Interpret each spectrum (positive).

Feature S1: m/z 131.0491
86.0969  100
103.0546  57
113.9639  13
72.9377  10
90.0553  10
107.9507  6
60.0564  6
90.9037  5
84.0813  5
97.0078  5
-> Losses from the precursor: CO to 103.0546. Fragments with one fitting formula: 103.0546 C8H7+, 84.0813 C5H10N+. It comes off at 0.5 min.

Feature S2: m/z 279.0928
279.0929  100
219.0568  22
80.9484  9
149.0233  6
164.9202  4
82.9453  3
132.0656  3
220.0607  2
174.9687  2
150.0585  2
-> Best ion formula, uncertain: C18H16OP+. A better scan would help confirm this. It comes off at 0.5 min.

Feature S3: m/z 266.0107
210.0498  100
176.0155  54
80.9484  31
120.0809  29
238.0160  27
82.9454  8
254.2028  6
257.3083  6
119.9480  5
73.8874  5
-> Probably not a sample metabolite as such: iron adduct ion, FeC10H12NO4+. A better scan would help confirm this. Confidence 0.72. It comes off at 0.5 min.

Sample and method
Source: Homo sapiens
MS platform: Q Exactive
Material: blood plasma
Data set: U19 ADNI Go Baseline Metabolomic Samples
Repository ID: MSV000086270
